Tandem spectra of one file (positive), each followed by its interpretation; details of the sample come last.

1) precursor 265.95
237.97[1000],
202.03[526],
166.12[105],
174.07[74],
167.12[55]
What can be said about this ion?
Likely inorganic or metal-containing ion. A better scan would help confirm this. (p = 0.78). Eluted at 1.4 min. Collision energy 35.

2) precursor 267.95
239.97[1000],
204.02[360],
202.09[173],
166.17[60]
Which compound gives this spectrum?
Likely inorganic or metal-containing ion. A better scan would help confirm this. (p = 0.78). Eluted at 1.4 min. Collision energy 35.

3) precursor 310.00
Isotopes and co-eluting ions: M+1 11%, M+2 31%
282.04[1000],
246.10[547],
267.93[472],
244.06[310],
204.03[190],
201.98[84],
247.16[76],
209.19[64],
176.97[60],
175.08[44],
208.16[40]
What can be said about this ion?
Likely inorganic or metal-containing ion. A better scan would help confirm this. (p = 0.78). Eluted at 1.4 min. Collision energy 35.

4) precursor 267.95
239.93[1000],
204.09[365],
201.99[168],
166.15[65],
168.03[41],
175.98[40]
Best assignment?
Likely inorganic or metal-containing ion. A better scan would help confirm this. (p = 0.78). Eluted at 1.4 min. Collision energy 35.

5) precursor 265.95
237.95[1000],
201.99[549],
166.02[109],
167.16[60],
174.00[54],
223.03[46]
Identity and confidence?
Likely inorganic or metal-containing ion. A better scan would help confirm this. (p = 0.78). Eluted at 1.4 min. Collision energy 35.

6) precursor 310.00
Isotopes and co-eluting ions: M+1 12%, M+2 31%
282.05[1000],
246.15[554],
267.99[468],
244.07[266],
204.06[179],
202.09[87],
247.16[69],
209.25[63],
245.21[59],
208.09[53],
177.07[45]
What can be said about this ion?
Likely inorganic or metal-containing ion. A better scan would help confirm this. (p = 0.78). Eluted at 1.4 min. Collision energy 35.

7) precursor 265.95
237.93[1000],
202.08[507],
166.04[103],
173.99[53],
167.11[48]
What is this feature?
Likely inorganic or metal-containing ion. A better scan would help confirm this. (p = 0.78). Eluted at 1.4 min. Collision energy 35.

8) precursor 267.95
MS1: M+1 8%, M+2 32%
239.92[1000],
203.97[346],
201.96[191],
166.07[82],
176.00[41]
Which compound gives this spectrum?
Likely inorganic or metal-containing ion. A better scan would help confirm this. (p = 0.78). Eluted at 1.4 min. Collision energy 35.

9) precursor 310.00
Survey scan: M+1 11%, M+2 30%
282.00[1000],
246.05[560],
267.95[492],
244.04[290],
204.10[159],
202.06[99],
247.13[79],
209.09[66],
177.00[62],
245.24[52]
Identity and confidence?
Likely inorganic or metal-containing ion. A better scan would help confirm this. (p = 0.78). Eluted at 1.5 min. Collision energy 35.

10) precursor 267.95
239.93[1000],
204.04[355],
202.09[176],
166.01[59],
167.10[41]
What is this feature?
Likely inorganic or metal-containing ion. A better scan would help confirm this. (p = 0.77). Eluted at 1.5 min. Collision energy 35.

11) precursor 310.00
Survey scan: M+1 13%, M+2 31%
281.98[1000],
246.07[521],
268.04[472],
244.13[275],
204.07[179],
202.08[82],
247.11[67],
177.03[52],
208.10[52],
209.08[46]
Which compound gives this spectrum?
Likely inorganic or metal-containing ion. A better scan would help confirm this. (p = 0.78). Eluted at 1.5 min. Collision energy 35.

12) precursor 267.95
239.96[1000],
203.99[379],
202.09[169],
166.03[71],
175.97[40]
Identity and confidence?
Likely inorganic or metal-containing ion. A better scan would help confirm this. (p = 0.78). Eluted at 1.5 min. Collision energy 35.

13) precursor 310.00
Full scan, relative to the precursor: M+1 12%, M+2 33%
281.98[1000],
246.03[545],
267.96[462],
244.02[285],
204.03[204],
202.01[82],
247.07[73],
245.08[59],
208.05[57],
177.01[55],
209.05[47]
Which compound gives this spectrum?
Likely inorganic or metal-containing ion. A better scan would help confirm this. (p = 0.78). Eluted at 1.5 min. Collision energy 35.

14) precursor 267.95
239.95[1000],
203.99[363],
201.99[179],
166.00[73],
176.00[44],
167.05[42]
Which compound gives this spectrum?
Likely inorganic or metal-containing ion. A better scan would help confirm this. (p = 0.78). Eluted at 1.5 min. Collision energy 35.

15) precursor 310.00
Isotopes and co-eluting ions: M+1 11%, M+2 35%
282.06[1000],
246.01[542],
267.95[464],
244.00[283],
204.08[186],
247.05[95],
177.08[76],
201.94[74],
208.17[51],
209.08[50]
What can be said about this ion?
Likely inorganic or metal-containing ion. A better scan would help confirm this. (p = 0.78). Eluted at 1.5 min. Collision energy 35.

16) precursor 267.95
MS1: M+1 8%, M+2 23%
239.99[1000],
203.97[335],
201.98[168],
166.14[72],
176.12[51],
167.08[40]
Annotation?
Likely inorganic or metal-containing ion. A better scan would help confirm this. (p = 0.78). Eluted at 1.5 min. Collision energy 35.

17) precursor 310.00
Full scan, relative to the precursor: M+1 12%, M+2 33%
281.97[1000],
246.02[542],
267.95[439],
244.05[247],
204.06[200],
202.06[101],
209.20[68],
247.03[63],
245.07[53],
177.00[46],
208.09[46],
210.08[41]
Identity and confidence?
Likely inorganic or metal-containing ion. A better scan would help confirm this. (p = 0.78). Eluted at 1.6 min. Collision energy 35.

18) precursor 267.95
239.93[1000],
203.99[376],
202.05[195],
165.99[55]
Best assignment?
Likely inorganic or metal-containing ion. A better scan would help confirm this. (p = 0.78). Eluted at 1.6 min. Collision energy 35.

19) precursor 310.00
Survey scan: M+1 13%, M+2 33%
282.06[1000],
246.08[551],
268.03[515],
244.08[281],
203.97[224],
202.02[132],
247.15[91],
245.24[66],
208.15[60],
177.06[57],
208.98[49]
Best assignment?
Likely inorganic or metal-containing ion. A better scan would help confirm this. (p = 0.78). Eluted at 1.6 min. Collision energy 35.

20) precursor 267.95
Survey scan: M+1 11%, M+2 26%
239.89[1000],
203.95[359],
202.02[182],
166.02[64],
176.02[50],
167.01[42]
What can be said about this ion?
Likely inorganic or metal-containing ion. A better scan would help confirm this. (p = 0.78). Eluted at 1.6 min. Collision energy 35.

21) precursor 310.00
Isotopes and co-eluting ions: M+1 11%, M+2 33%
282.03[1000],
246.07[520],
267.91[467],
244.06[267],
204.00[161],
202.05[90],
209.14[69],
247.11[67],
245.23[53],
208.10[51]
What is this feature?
Likely inorganic or metal-containing ion. A better scan would help confirm this. (p = 0.78). Eluted at 1.6 min. Collision energy 35.

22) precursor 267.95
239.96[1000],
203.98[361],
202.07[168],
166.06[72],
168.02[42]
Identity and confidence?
Likely inorganic or metal-containing ion. A better scan would help confirm this. (p = 0.78). Eluted at 1.6 min. Collision energy 35.

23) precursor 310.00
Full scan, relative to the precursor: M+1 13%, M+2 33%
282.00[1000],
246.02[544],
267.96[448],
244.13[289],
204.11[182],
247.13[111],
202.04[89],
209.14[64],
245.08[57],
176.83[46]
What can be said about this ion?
Likely inorganic or metal-containing ion. A better scan would help confirm this. (p = 0.78). Eluted at 1.6 min. Collision energy 35.

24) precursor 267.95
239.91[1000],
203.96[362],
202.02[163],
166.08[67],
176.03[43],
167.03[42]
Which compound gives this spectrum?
Likely inorganic or metal-containing ion. A better scan would help confirm this. (p = 0.78). Eluted at 1.7 min. Collision energy 35.

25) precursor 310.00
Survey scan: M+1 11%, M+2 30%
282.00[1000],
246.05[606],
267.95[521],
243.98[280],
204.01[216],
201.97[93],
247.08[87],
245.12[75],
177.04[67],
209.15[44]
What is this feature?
Likely inorganic or metal-containing ion. A better scan would help confirm this. (p = 0.78). Eluted at 1.7 min. Collision energy 35.

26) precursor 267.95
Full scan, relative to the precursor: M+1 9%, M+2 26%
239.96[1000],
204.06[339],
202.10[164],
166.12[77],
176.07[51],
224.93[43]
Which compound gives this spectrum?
Likely inorganic or metal-containing ion. A better scan would help confirm this. (p = 0.78). Eluted at 1.7 min. Collision energy 35.

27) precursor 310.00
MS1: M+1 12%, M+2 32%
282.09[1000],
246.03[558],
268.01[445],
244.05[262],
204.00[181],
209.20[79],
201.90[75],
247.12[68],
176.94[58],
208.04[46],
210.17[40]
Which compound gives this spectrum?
Likely inorganic or metal-containing ion. A better scan would help confirm this. (p = 0.78). Eluted at 1.7 min. Collision energy 35.

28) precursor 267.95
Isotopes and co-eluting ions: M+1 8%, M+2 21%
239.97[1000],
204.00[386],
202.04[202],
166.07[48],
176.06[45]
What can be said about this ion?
Likely inorganic or metal-containing ion. A better scan would help confirm this. (p = 0.78). Eluted at 1.7 min. Collision energy 35.

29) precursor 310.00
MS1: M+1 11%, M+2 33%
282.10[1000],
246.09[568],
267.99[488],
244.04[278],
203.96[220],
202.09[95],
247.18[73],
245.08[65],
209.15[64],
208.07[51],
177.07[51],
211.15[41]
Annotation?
Likely inorganic or metal-containing ion. A better scan would help confirm this. (p = 0.78). Eluted at 1.8 min. Collision energy 35.

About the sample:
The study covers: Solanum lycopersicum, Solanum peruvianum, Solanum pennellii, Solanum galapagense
Mass spectrometer: LTQ-FT (Thermo Fisher Scientific)
Run details: cultivar: LA1589; tissue: fruit; organism: Solanum pimpinellifolium
Dataset: Comparison of fruit metabolites among tomato varieties 2
Repository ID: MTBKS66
